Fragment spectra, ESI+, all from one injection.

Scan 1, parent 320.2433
strong (>30%): 88.076 [C4H10NO+] 91.054 [C7H7+] 95.086 [C7H11+] 140.107 [C8H14NO+] 303.159
medium (5-30%): 93.070 [C7H9+] 97.101 [C7H13+] 107.086 [C8H11+] 109.101 [C8H13+] 122.081 [C4H12NO3+] 123.081 [C8H11O+] 123.117 [C9H15+] 128.143 [C8H18N+] 129.147 133.101 [C10H13+] 151.112 [C10H15O+] 158.118 [C8H16NO2+] 166.086 [C9H12NO2+] 199.132 228.233 [C14H30NO+ (C2H4O4 lost)] 285.149 302.188
ID: Ion formula probably C16H34NO5+. This ion alone may not settle the call. Estimated probability 0.89. RT 8.0 min.

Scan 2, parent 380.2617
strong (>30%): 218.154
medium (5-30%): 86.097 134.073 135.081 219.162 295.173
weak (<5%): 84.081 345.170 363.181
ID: Tentative formulas, best first: C22H38NO2S+ (score 0.20, explains 83%). Low-mass fragments fit 135.081 C9H11O+, 86.097 C5H12N+. RT 7.7 min.

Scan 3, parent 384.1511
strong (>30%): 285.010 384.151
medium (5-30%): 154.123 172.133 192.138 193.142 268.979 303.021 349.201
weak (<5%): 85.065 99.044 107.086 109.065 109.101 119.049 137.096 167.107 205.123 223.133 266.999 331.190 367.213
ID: Reads as siloxane background ion. This scan alone may not settle the call. Estimated probability 0.93. RT 8.1 min.

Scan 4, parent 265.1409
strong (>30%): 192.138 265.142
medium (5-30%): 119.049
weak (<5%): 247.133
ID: Ion formula probably C13H22NaO4+. Much of the strong signal is not assigned to this ion. RT 7.9 min.

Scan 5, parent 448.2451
strong (>30%): 150.055 [C8H8NO2+]
medium (5-30%): 106.065 [C7H8N+] 132.044 [C8H6NO+] 154.123 [C9H16NO+] 287.103 [C15H15N2O4+] 305.113 [C15H17N2O5+] 307.238 [C18H31N2O2+]
weak (<5%): 171.149 [C9H19N2O+] 269.093
ID: Ion formula probably C23H34N3O6+. Estimated probability 0.62. RT 7.8 min.
Ranked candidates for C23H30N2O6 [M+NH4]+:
O=C(Nc1ccc(Cc2ccc(NC(=O)OCCCCO)cc2)cc1)OCCCCO (14%)
none of these (86%)

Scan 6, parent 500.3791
strong (>30%): 117.091 [C6H13O2+] 175.133 [C9H19O3+]
medium (5-30%): 99.080 [C6H11O+] 101.096 [C6H13O+] 115.075 [C6H11O2+] 233.175 [C12H25O4+] 291.182 483.354 [C24H51O9+ (NH3 lost)]
weak (<5%): 146.081 291.211 309.189
ID: [M+NH4]+ of C24H50O9, probably PPG (8), CC(O)COC(C)COC(C)COC(C)COC(C)COC(C)COC(C)COC(C)CO. Estimated probability 0.75. RT 8.0 min.
Ranked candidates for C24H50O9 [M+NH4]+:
PPG (8), CC(O)COC(C)COC(C)COC(C)COC(C)COC(C)COC(C)COC(C)CO (75%)
OCCCOCCCOCCCOCCCOCCCOCCCOCCCOCCCO (5%)
CC(O)COC(C)COC(C)COC(C)COCC(C)OCC(C)OCC(C)OCC(C)O (4%)
none of these (16%)

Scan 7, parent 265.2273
strong (>30%): 192.138 [C12H18NO+ (C4H11N lost)]
medium (5-30%): 119.049 [C8H7O+]
weak (<5%): 109.101 [C8H13+] 247.132 247.169
ID: Ion formula probably C16H29N2O+. The call may need more than this one scan. Estimated probability 0.66. RT 7.9 min.

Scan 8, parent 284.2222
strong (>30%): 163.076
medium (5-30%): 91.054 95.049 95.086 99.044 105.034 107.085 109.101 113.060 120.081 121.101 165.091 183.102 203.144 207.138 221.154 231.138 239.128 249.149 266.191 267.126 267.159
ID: Ion C16H30NO3+, likely [M+NH4]+ of C16H26O3; structure open. RT 7.6 min.

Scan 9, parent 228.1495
strong (>30%): 81.070 [C6H9+] 83.086 [C6H11+] 95.086 [C7H11+] 100.112 [C6H14N+] 101.115 109.101 [C8H13+] 175.148 193.159 228.150 [C14H18N3+ precursor]
medium (5-30%): 93.070 [C7H9+] 97.065 97.101 [C7H13+] 119.086 [C9H11+] 123.117 [C9H15+] 133.102 [C10H13+ (C4H5N3 lost)] 147.117 [C11H15+ (C3H3N3 lost)] 149.060 151.112 151.148 184.112 [C13H14N+ (CH4N2 lost)] 210.170 211.170
ID: Ion formula probably C14H18N3+. Estimated probability 0.76. RT 8.0 min.

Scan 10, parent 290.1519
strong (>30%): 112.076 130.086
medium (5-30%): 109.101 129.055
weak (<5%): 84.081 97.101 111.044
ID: Low-mass fragments fit 130.086 C6H12NO2+, 129.055 C6H9O3+, 112.076 C6H10NO+, 109.101 C8H13+. RT 8.1 min.

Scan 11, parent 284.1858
strong (>30%): 163.075
medium (5-30%): 95.049 [C6H7O+] 99.044 [C5H7O2+] 105.034 [C7H5O+] 107.085 [C8H11+] 113.060 [C6H9O2+] 119.086 [C9H11+] 121.101 [C9H13+] 123.080 [C8H11O+] 145.102 [C11H13+] 147.117 [C11H15+] 183.102 [C10H15O3+] 185.133 [C14H17+ (CH9NO4 lost)] 203.144 [C14H19O+ (CH7NO3 lost)] 207.138 [C13H19O2+ (C2H7NO2 lost)] 221.154 [C14H21O2+ (CH5NO2 lost)] 231.138 [C15H19O2+ (2 H2O + NH3 lost)] 239.128 [C13H19O4+ (C2H7N lost)] 249.149 [C15H21O3+ (H2O + NH3 lost)] 266.190 267.124 267.159 [C15H23O4+ (NH3 lost)]
ID: Ion C15H26NO4+, likely [M+NH4]+ of C15H22O4; structure open. Estimated probability 0.97. RT 7.6 min.

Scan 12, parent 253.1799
strong (>30%): 85.065 [C5H9O+] 99.044 [C5H7O2+] 107.086 [C8H11+] 121.101 [C9H13+] 133.101 [C10H13+] 159.117 [C12H15+ (C3H10O3 lost)] 197.081 207.138 [C13H19O2+ (C2H6O lost)] 217.159 [C15H21O+ (2 H2O lost)] 235.169 [C15H23O2+ (H2O lost)] 253.179 [C15H25O3+ precursor]
medium (5-30%): 95.086 [C7H11+] 99.081 [C6H11O+] 109.065 [C7H9O+] 119.086 [C9H11+] 127.075 [C7H11O2+] 147.117 [C11H15+] 173.133 [C13H17+ (C2H8O3 lost)] 177.128 [C12H17O+ (C3H8O2 lost)] 179.070 199.148 [C15H19+ (3 H2O lost)] 209.154 [C13H21O2+ (C2H4O lost)]
ID: Ion C15H25O3+, likely [M+H]+ of C15H24O3; structure open. Estimated probability 0.82. RT 8.0 min.

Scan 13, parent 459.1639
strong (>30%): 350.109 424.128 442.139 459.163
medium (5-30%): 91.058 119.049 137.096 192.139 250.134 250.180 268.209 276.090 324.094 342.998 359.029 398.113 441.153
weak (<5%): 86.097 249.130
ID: Tentative formulas, best first: C16H31N2O11S+ (score 0.21, explains 77%). Mass differences fit NH3 to 442.139, H2O to 441.153, H2O + NH3 to 424.128. Low-mass fragments fit 137.096 C9H13O+. RT 7.9 min.

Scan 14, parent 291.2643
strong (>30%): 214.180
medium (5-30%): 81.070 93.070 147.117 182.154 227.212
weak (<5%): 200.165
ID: Tentative formulas, best first: C15H35N2O3+ (score 0.10, explains 73%). Low-mass fragments fit 81.070 C6H9+. RT 7.8 min.

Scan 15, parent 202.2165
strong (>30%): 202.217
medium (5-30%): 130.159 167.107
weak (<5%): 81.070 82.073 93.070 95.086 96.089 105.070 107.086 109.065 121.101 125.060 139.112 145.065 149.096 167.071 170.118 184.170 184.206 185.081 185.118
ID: Mass differences fit H2O to 184.206. Low-mass fragments fit 130.159 C8H20N+. RT 7.8 min.

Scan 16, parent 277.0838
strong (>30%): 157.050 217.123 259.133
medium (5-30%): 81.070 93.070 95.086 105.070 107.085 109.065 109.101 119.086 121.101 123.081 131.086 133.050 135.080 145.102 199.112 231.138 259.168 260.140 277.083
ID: Low-mass fragments fit 157.050 C7H9O4+, 135.080 C9H11O+, 133.050 C5H9O4+, 131.086 C10H11+, 121.101 C9H13+, 119.086 C9H11+, 109.101 C8H13+, 109.065 C7H9O+, 107.085 C8H11+, 105.070 C8H9+, 95.086 C7H11+, 93.070 C7H9+, 81.070 C6H9+. RT 7.7 min.

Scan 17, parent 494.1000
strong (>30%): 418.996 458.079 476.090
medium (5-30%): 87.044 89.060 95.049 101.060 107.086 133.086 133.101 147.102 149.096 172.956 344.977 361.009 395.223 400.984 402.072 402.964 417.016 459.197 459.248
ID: Mass differences fit H2O to 476.090, 2 H2O to 458.079. Low-mass fragments fit 149.096 C10H13O+, 147.102 C7H15O3+, 133.101 C10H13+, 133.086 C6H13O3+, 107.086 C8H11+, 101.060 C5H9O2+, 95.049 C6H7O+, 89.060 C4H9O2+, 87.044 C4H7O2+. RT 7.6 min.

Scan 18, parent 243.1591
strong (>30%): 95.086 [C7H11+] 161.133 [C12H17+ (CH6O4 lost)] 179.143 [C12H19O+ (CH2O2 + H2O lost)] 243.160 [C13H23O4+ precursor]
medium (5-30%): 81.070 [C6H9+] 91.054 [C7H7+] 93.070 [C7H9+] 97.065 [C6H9O+] 105.070 [C8H9+] 109.065 [C7H9O+] 109.101 [C8H13+] 119.086 [C9H11+] 121.101 [C9H13+] 123.081 [C8H11O+] 133.101 [C10H13+] 135.117 [C10H15+] 137.133 [C10H17+] 147.117 [C11H15+ (C2H8O4 lost)] 171.117 [C13H15+ (H8O4 lost)] 189.128 [C13H17O+ (3 H2O lost)] 207.138 [C13H19O2+ (2 H2O lost)] 225.148 [C13H21O3+ (H2O lost)]
ID: A weak lead: FA 13:2;O2, C13H22O4, [M+H]+. Estimated probability 0.51. RT 7.9 min.

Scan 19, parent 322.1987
strong (>30%): 229.144 [C12H21O4+ (C4H8NNa lost)] 290.173 [C15H25NNaO3+ (CH4O lost)] 322.198 [C16H29NNaO4+ precursor]
medium (5-30%): 130.159 [C8H20N+] 211.133 [C12H19O3+] 287.186
weak (<5%): 131.163
ID: Ion formula probably C16H29NNaO4+. Estimated probability 0.55. RT 8.0 min.

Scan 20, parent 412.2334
strong (>30%): 85.065 [C5H9O+] 167.107 [C10H15O2+] 240.157
medium (5-30%): 107.086 [C8H11+] 109.065 [C7H9O+] 121.101 [C9H13+] 123.080 [C8H11O+] 125.096 [C8H13O+] 131.086 [C10H11+] 139.112 [C9H15O+] 149.060 [C9H9O2+] 149.096 [C10H13O+] 185.117 [C10H17O3+] 195.099
weak (<5%): 81.070 [C6H9+] 95.086 [C7H11+] 211.096 [C11H15O4+]
ID: Ion C21H34NO7+, likely [M+NH4]+ of C21H30O7; structure open. Estimated probability 0.87. RT 7.9 min.

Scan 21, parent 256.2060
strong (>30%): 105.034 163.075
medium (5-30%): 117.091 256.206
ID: Ion formula probably C18H26N+. Possibly formed in the source. Much of the strong signal is not assigned to this ion. RT 7.7 min.

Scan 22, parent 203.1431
strong (>30%): 143.086 [C11H11+ (C3H8O lost)] 145.101 [C11H13+ (C3H6O lost)] 159.117 [C12H15+ (C2H4O lost)] 185.096 185.132 [C14H17+ (H2O lost)] 203.143 [C14H19O+ precursor]
medium (5-30%): 93.070 [C7H9+] 95.086 [C7H11+] 97.101 [C7H13+] 105.070 [C8H9+ (C6H10O lost)] 107.086 [C8H11+ (C6H8O lost)] 119.086 [C9H11+ (C5H8O lost)] 121.101 [C9H13+ (C5H6O lost)] 129.070 [C10H9+ (C4H10O lost)] 131.085 [C10H11+ (C4H8O lost)] 133.101 [C10H13+ (C4H6O lost)] 147.081 [C10H11O+ (C4H8 lost)] 157.101 [C12H13+ (C2H6O lost)] 161.096 [C11H13O+ (C3H6 lost)] 161.132 [C12H17+ (C2H2O lost)] 175.112 [C12H15O+ (C2H4 lost)] 175.148 [C13H19+ (CO lost)]
ID: Ion formula C14H19O+; adduct and structure open. Estimated probability 1.00. RT 7.7 min.

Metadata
Source given for the study: environmental samples
Mass spectrometer: Q Exactive
Study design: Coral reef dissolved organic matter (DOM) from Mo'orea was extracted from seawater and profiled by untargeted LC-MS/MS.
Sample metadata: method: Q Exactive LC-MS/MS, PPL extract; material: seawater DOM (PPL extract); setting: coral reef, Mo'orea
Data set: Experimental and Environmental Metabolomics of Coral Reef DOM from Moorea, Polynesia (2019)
